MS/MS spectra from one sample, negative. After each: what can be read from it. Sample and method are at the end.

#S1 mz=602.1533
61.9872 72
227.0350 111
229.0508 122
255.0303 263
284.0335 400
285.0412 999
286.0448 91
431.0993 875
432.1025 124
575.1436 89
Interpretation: Candidate ion formulas, none certain: C20H34N3O14P2- (score 0.17, explains 92%). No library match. Energy setting: 27.5.

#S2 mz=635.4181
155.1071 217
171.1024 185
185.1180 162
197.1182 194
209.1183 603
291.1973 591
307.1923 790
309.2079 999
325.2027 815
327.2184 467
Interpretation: Ion formula probably C36H59O9-. Estimated probability 0.78. Energy setting: 27.5.
Peak assignments: 327.2184 = C18H31O5-; 325.2027 = C18H29O5-; 309.2079 = C18H29O4-; 307.1923 = C18H27O4-; 291.1973 = C18H27O3-; 209.1183 = C12H17O3-; 197.1182 = C11H17O3-; 185.1180 = C10H17O3-; 171.1024 = C9H15O3-; 155.1071 = C9H15O2-

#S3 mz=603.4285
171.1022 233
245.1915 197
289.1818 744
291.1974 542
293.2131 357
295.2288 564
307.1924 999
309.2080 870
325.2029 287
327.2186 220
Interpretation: Ion C36H59O7-, likely [M-H]- of C36H60O7; structure open. Estimated probability 0.76. Energy setting: 27.5.
Peak assignments: 327.2186 = C18H31O5-; 325.2029 = C18H29O5-; 309.2080 = C18H29O4-; 307.1924 = C18H27O4-; 295.2288 = C18H31O3-; 293.2131 = C18H29O3-; 291.1974 = C18H27O3-; 289.1818 = C18H25O3-; 245.1915 = C17H25O-; 171.1022 = C9H15O3-

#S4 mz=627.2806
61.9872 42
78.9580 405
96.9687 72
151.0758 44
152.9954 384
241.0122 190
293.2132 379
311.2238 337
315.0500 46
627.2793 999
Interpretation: The ion is C27H48O14P-. Estimated probability 0.98. Energy setting: 27.5.
Peak assignments: 627.2793 = C27H48O14P- precursor; 315.0500 = C9H16O10P-; 311.2238 = C18H31O4-; 293.2132 = C18H29O3-; 241.0122 = C6H10O8P-; 152.9954 = C3H6O5P-

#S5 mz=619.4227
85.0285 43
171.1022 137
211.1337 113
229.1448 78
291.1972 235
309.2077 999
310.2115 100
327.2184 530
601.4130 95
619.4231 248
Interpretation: Ion formula probably C36H59O8-. Estimated probability 0.70. Energy setting: 27.5.
Peak assignments: 619.4231 = C36H59O8- precursor; 601.4130 = C36H57O7- (H2O lost); 327.2184 = C18H31O5-; 309.2077 = C18H29O4-; 291.1972 = C18H27O3-; 229.1448 = C12H21O4-; 211.1337 = C12H19O3-; 171.1022 = C9H15O3-

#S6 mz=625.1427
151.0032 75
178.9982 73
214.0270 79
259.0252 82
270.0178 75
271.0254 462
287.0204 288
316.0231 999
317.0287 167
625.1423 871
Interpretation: Tentatively myricetin 3-O-[beta-glucosyl-(1->2)-rhamnoside], CC1OC(Oc2c(-c3cc(O)c(O)c(O)c3)oc3cc(O)cc(O)c3c2=O)C(OC2OC(CO)C(O)C(O)C2O)C(O)C1O or a related isomer (C27H30O17, [M-H]-). Class: Flavonoids. Estimated probability 0.53. Energy setting: 27.5.
Structure candidates for C27H30O17 [M-H]-, most likely first: myricetin 3-O-[beta-glucosyl-(1->2)-rhamnoside], CC1OC(Oc2c(-c3cc(O)c(O)c(O)c3)oc3cc(O)cc(O)c3c2=O)C(OC2OC(CO)C(O)C(O)C2O)C(O)C1O (23%); myricetin-3-rutinoside, CC1OC(OCC2OC(Oc3c(-c4cc(O)c(O)c(O)c4)oc4cc(O)cc(O)c4c3=O)C(O)C(O)C2O)C(O)C(O)C1O (13%); CC1OC(Oc2c(-c3cc(O)c(O)c(O)c3)oc3cc(O)cc(O)c3c2=O)C(O)C(OC2OC(CO)C(O)C(O)C2O)C1O (5%); something else (59%)
Peak assignments: 625.1423 = C27H29O17- precursor; 316.0231 = C15H8O8-•; 259.0252 = C13H7O6-

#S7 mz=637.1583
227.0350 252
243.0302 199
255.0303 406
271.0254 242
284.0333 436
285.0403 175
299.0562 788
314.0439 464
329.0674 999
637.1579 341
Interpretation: Ion formula probably C32H29O14-. Estimated probability 0.61. Energy setting: 27.5.
Structure candidates for C32H30O14 [M-H]-, most likely first: COc1cc(O)c2c(=O)c(OC3OC(COC(=O)C=Cc4ccc(O)cc4)C(O)C(O)C3O)c(-c3ccc(O)c(OC)c3)oc2c1 (19%); COc1cc(-c2oc3cc(=O)cc(O)c-3cc2OC2OC(COC(=O)C=Cc3ccc(O)cc3)C(O)C(O)C2O)cc(OC)c1O (8%); COc1ccc(-c2oc3cc(O)cc(O)c3c(=O)c2OC2OC(COC(=O)C=Cc3ccc(O)cc3)C(O)C(O)C2O)cc1OC (7%); something else (66%)
Peak assignments: 637.1579 = C32H29O14- precursor; 329.0674 = C17H13O7-; 314.0439 = C16H10O7-•; 299.0562 = C16H11O6-; 285.0403 = C15H9O6-; 284.0333 = C15H8O6-•; 243.0302 = C13H7O5-; 227.0350 = C13H7O4-

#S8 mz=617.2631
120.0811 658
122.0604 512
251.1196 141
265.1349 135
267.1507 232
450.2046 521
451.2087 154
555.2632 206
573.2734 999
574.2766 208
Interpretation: Neutral losses: CO2 to 573.2734. No formula scored well. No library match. Energy setting: 27.5.

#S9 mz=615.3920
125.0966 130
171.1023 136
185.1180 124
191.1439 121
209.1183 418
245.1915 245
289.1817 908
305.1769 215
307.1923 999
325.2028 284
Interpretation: Ion formula probably C36H55O8-. Estimated probability 0.81. Energy setting: 27.5.
Peak assignments: 325.2028 = C18H29O5-; 307.1923 = C18H27O4-; 305.1769 = C18H25O4-; 289.1817 = C18H25O3-; 245.1915 = C17H25O-; 209.1183 = C12H17O3-; 191.1439 = C13H19O-; 185.1180 = C10H17O3-; 171.1023 = C9H15O3-; 125.0966 = C8H13O-

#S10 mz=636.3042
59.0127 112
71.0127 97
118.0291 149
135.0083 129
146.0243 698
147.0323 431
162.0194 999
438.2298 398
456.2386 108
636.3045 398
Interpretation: Ion formula probably C32H46NO12-. Estimated probability 0.70. Energy setting: 27.5.
Peak assignments: 636.3045 = C32H46NO12- precursor; 456.2386 = C26H34NO6-; 438.2298 = C26H32NO5-; 147.0323 = C8H5NO2-•; 118.0291 = C7H4NO-

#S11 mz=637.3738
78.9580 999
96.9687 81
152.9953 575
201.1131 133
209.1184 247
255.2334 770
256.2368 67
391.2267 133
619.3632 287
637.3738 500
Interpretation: The ion is C31H58O11P-. Estimated probability 1.00. Energy setting: 27.5.
Peak assignments: 637.3738 = C31H58O11P- precursor; 619.3632 = C31H56O10P- (H2O lost); 391.2267 = C19H36O6P-; 255.2334 = C16H31O2-; 209.1184 = C12H17O3-; 201.1131 = C10H17O4-; 152.9953 = C3H6O5P-

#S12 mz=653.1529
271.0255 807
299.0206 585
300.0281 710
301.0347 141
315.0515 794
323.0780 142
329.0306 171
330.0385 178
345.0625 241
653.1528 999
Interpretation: Tentatively isorhamnetin 3-O-(6"-O-feruloyl)-glucoside, COc1cc(C=CC(=O)OCC2OC(Oc3c(-c4ccc(O)c(OC)c4)oc4cc(O)cc(O)c4c3=O)C(O)C(O)C2O)ccc1O or a related isomer (C32H30O15, [M-H]-). Estimated probability 0.52. Energy setting: 27.5.
Peak assignments: 653.1528 = C32H29O15- precursor; 345.0625 = C17H13O8-; 330.0385 = C16H10O8-•; 329.0306 = C16H9O8-; 323.0780 = C15H15O8-; 315.0515 = C16H11O7-; 300.0281 = C15H8O7-•

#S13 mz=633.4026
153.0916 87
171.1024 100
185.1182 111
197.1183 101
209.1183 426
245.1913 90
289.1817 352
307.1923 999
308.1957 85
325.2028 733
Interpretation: Ion formula probably C36H57O9-. Estimated probability 0.59. Energy setting: 27.5.
Peak assignments: 325.2028 = C18H29O5-; 307.1923 = C18H27O4-; 289.1817 = C18H25O3-; 245.1913 = C17H25O-; 209.1183 = C12H17O3-; 197.1183 = C11H17O3-; 185.1182 = C10H17O3-; 171.1024 = C9H15O3-; 153.0916 = C9H13O2-

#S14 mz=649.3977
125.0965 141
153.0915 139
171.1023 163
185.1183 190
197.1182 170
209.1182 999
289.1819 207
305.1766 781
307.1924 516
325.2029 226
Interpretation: Ion C36H57O10-, likely [M-H]- of C36H58O10; structure open. Estimated probability 0.78. Energy setting: 27.5.
Peak assignments: 325.2029 = C18H29O5-; 307.1924 = C18H27O4-; 305.1766 = C18H25O4-; 289.1819 = C18H25O3-; 209.1182 = C12H17O3-; 197.1182 = C11H17O3-; 185.1183 = C10H17O3-; 171.1023 = C9H15O3-; 153.0915 = C9H13O2-

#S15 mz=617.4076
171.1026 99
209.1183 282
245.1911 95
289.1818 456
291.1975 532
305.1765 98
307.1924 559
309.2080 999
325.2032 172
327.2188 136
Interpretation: Ion formula probably C36H57O8-. Estimated probability 0.77. Energy setting: 27.5.
Peak assignments: 327.2188 = C18H31O5-; 325.2032 = C18H29O5-; 309.2080 = C18H29O4-; 307.1924 = C18H27O4-; 305.1765 = C18H25O4-; 291.1975 = C18H27O3-; 289.1818 = C18H25O3-; 245.1911 = C17H25O-; 209.1183 = C12H17O3-; 171.1026 = C9H15O3-

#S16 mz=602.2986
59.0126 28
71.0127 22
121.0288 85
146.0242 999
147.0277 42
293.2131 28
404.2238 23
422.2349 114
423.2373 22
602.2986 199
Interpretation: Neutral losses: C6H12O6 to 422.2349. No formula scored well. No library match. Energy setting: 27.5.

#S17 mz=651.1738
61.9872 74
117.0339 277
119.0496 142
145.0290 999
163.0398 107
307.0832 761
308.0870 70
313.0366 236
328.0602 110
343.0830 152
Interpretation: Ion formula probably C33H31O14-. Estimated probability 0.54. Energy setting: 27.5.
Peak assignments: 343.0830 = C18H15O7-; 328.0602 = C17H12O7-•; 313.0366 = C16H9O7-; 307.0832 = C15H15O7-; 163.0398 = C9H7O3-; 145.0290 = C9H5O2-; 119.0496 = C8H7O-; 117.0339 = C8H5O-

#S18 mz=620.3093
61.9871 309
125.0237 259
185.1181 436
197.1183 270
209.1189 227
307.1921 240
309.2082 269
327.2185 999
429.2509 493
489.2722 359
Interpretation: No formula scored well. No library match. Energy setting: 27.5.

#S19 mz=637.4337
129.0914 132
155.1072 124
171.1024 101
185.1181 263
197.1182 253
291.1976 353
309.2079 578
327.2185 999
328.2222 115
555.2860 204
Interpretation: Ion formula probably C36H61O9-. Estimated probability 0.66. Energy setting: 27.5.
Peak assignments: 327.2185 = C18H31O5-; 309.2079 = C18H29O4-; 291.1976 = C18H27O3-; 197.1182 = C11H17O3-; 185.1181 = C10H17O3-; 171.1024 = C9H15O3-; 155.1072 = C9H15O2-; 129.0914 = C7H13O2-

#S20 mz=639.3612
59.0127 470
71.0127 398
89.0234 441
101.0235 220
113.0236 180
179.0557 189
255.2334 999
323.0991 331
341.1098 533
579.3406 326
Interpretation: Neutral losses: C2H4O2 to 579.3406. Candidate ion formulas, none certain: C31H51N4O10- (score 0.13, explains 91%). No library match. Energy setting: 27.5.

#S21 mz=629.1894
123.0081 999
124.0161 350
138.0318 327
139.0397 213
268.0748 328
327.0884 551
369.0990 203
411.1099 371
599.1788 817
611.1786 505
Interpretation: Neutral losses: H2O to 611.1786, CH2O to 599.1788. Candidate ion formulas, none certain: C32H29N4O10- (score 0.28, explains 82%). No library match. Energy setting: 27.5.

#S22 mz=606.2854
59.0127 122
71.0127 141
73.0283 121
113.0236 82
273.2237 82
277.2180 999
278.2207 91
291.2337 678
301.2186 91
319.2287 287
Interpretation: Candidate ion formulas, none certain: C30H44N3O8S- (score 0.13, explains 89%). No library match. Energy setting: 27.5.

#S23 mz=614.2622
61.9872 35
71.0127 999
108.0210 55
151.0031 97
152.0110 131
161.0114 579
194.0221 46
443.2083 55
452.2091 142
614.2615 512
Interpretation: Ion formula probably C33H36N5O7-. Estimated probability 0.55. Energy setting: 27.5.
Peak assignments: 614.2615 = C33H36N5O7- precursor; 194.0221 = C7H4N3O4-; 108.0210 = C4H2N3O-

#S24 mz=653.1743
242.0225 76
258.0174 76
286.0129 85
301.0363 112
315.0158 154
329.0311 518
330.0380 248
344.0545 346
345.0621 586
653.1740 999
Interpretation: Tentatively COc1cc(-c2oc3cc(O)cc(O)c3c(=O)c2OC2OC(COC3OC(C)C(O)C(O)C3O)C(O)C(O)C2O)cc(OC)c1O or a related isomer (C29H34O17, [M-H]-). Class: Flavonoids. Estimated probability 0.52. Energy setting: 27.5.
Structure candidates for C29H34O17 [M-H]-, most likely first: COc1cc(-c2oc3cc(O)cc(O)c3c(=O)c2OC2OC(COC3OC(C)C(O)C(O)C3O)C(O)C(O)C2O)cc(OC)c1O (28%); something else (72%)
Peak assignments: 653.1740 = C29H33O17- precursor; 345.0621 = C17H13O8-; 344.0545 = C17H12O8-•; 330.0380 = C16H10O8-•; 329.0311 = C16H9O8-; 301.0363 = C15H9O7-

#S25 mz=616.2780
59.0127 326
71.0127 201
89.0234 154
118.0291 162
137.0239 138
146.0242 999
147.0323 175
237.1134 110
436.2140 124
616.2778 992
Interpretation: Ion formula probably C32H42NO11-. Estimated probability 0.69. Energy setting: 27.5.
Peak assignments: 616.2778 = C32H42NO11- precursor; 436.2140 = C26H30NO5-; 237.1134 = C13H17O4-; 147.0323 = C8H5NO2-•; 137.0239 = C7H5O3-

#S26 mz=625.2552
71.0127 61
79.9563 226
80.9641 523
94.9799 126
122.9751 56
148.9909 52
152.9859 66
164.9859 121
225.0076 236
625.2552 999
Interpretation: Ion C27H45O14S-, likely [M-H]- of C27H46O14S; structure open. Energy setting: 27.5.

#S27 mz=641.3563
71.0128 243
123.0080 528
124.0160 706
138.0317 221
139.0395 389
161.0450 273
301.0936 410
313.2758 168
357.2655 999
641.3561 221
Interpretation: Candidate ion formulas, none certain: C34H49N4O8- (score 0.15, explains 94%). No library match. Energy setting: 27.5.

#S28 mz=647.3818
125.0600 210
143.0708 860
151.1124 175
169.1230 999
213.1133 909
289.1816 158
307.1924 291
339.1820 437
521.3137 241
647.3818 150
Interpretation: Candidate ion formulas, none certain: C37H51N4O6- (score 0.15, explains 89%). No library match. Energy setting: 27.5.

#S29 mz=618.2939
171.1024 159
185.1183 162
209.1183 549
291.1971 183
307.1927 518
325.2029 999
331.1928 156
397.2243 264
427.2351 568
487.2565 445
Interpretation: No formula scored well. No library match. Energy setting: 27.5.

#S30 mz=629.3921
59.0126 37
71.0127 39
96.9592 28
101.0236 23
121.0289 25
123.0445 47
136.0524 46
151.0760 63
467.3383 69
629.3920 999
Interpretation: Neutral losses: C6H10O5 to 467.3383. Candidate ion formulas, none certain: C34H53N4O7- (score 0.23, explains 86%). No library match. Energy setting: 27.5.

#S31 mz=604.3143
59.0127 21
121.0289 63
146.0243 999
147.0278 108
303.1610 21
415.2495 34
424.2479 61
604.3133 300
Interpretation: Ion formula probably C32H46NO10-. Estimated probability 0.58. Energy setting: 27.5.
Structure candidates for C32H47NO10 [M-H]-, most likely first: CCCCCC(OC1OC(CO)C(O)C(O)C1O)C(O)CC=CCCCCCCCC(=O)N1C(=O)c2ccccc2C1=O (in silico) (7%); CCCCCC(O)C(CC=CCCCCCCCC(=O)N1C(=O)c2ccccc2C1=O)OC1OC(CO)C(O)C(O)C1O (in silico) (3%); something else (90%)
Peak assignments: 604.3133 = C32H46NO10- precursor; 121.0289 = C7H5O2-

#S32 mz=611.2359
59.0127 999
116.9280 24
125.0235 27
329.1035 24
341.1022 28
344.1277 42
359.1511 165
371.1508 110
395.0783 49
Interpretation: Candidate ion formulas, none certain: C30H35N4O10- (score 0.10, explains 86%). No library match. Energy setting: 27.5.

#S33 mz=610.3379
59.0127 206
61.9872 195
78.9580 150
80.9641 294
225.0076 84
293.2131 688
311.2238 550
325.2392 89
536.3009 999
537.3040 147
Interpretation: Ion formula probably C28H53NO11P-. Estimated probability 0.81. Energy setting: 27.5.
Peak assignments: 536.3009 = C25H47NO9P- (C3H6O2 lost); 325.2392 = C19H33O4-; 311.2238 = C18H31O4-; 293.2131 = C18H29O3-

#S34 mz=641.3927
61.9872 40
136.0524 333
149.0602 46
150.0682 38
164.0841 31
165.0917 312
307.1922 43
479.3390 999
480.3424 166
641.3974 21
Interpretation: Ion formula probably C34H57O11-. Estimated probability 0.51. Energy setting: 27.5.
Peak assignments: 641.3974 = C34H57O11- precursor; 479.3390 = C28H47O6-; 307.1922 = C18H27O4-; 165.0917 = C10H13O2-; 149.0602 = C9H9O2-; 136.0524 = C8H8O2-•

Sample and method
Organism listed for the study: Macadamia ternifolia
Instrument: Q Exactive
Study: Reference metabolome of Macadamia ternifolia, several tissues, redundant spectra removed
